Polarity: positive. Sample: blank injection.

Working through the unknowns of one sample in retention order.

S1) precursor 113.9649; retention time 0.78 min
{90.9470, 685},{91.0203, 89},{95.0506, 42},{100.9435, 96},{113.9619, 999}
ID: Reads as inorganic or metal-containing ion. Estimated probability 0.65.

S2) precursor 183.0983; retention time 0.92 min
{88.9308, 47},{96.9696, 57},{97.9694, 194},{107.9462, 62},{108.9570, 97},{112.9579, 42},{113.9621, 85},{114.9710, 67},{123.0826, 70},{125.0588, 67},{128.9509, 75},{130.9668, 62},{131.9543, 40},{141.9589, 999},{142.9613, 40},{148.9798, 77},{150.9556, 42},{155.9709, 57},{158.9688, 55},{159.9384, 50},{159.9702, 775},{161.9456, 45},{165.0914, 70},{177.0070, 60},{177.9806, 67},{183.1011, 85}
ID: Reads as inorganic or metal-containing ion. A better scan would help confirm this. Estimated probability 0.78.

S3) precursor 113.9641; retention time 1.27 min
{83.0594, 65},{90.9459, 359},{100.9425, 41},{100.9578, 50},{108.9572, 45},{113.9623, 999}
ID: Reads as inorganic or metal-containing ion. Estimated probability 0.65.

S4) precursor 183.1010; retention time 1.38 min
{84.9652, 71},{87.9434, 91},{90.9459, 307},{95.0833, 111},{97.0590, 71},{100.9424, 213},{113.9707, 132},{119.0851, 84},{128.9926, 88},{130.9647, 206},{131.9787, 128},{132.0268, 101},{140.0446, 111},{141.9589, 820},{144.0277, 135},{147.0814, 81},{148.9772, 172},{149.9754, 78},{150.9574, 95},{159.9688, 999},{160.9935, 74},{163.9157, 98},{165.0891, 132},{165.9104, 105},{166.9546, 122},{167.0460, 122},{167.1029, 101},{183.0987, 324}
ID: Tentative composition C10H15O3+. A better scan would help confirm this. Some main peaks are unassigned, so the spectrum may be mixed.

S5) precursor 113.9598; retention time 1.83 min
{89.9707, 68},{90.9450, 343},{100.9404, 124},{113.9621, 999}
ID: Reads as inorganic or metal-containing ion. A better scan would help confirm this. Estimated probability 0.76.

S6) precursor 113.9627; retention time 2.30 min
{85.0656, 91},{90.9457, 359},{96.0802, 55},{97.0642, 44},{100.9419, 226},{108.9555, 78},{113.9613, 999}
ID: Reads as inorganic or metal-containing ion. Estimated probability 0.80.

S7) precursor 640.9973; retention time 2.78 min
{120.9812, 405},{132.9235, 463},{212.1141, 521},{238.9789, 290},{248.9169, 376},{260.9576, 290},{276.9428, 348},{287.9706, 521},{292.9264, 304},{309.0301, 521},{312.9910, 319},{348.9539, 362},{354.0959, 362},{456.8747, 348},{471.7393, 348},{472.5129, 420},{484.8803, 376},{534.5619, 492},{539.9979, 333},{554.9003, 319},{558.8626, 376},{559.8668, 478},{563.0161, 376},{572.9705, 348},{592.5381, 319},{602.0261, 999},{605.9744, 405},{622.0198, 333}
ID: Reads as inorganic or metal-containing ion. Estimated probability 0.65.

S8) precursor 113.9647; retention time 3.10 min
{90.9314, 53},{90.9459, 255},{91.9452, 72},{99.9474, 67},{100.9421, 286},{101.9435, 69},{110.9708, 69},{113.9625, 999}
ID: Reads as inorganic or metal-containing ion. A better scan would help confirm this. Estimated probability 0.70.

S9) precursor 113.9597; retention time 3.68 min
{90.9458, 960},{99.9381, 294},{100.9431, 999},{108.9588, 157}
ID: Reads as inorganic or metal-containing ion. Estimated probability 0.65.

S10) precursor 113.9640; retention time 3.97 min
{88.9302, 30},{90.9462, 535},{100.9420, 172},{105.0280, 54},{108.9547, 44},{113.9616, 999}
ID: Likely iron adduct ion: FeC2H4NO+. Estimated probability 0.96.

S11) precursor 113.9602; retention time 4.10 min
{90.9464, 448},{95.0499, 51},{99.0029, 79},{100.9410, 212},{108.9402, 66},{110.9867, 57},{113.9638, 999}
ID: Reads as inorganic or metal-containing ion. Estimated probability 0.80.

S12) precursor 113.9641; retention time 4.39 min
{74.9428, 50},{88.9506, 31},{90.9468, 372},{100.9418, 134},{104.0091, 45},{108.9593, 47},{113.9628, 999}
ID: Reads as inorganic or metal-containing ion. Estimated probability 0.80.

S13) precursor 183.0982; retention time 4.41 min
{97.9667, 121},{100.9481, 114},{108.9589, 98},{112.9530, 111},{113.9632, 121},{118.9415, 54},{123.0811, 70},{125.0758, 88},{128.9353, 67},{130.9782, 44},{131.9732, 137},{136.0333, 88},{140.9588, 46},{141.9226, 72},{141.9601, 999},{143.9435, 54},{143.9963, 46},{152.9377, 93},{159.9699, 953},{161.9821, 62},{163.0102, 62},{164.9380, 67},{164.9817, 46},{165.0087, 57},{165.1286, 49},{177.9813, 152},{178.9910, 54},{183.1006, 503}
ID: Reads as inorganic or metal-containing ion. Estimated probability 0.80.

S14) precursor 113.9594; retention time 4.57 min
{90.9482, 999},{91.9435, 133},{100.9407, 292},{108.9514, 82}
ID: Reads as inorganic or metal-containing ion. Estimated probability 0.80.

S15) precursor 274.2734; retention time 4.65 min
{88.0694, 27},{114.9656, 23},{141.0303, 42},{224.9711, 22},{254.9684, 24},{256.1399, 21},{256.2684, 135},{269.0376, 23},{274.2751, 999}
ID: The ion is C16H36NO2+. A better scan would help confirm this.

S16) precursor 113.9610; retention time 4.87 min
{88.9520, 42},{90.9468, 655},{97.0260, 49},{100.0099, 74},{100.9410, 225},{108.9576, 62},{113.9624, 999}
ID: Reads as inorganic or metal-containing ion. Estimated probability 0.80.

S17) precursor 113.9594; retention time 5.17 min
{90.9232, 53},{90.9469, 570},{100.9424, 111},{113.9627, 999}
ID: Reads as inorganic or metal-containing ion. A better scan would help confirm this. Estimated probability 0.55.

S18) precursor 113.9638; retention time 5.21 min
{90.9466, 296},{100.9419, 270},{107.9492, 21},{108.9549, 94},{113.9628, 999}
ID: Likely iron adduct ion: FeC2H4NO+. Estimated probability 0.96.

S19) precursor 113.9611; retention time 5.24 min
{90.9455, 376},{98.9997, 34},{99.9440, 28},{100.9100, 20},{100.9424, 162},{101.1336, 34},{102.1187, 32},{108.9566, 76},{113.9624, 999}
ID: Reads as inorganic or metal-containing ion. Estimated probability 0.80.
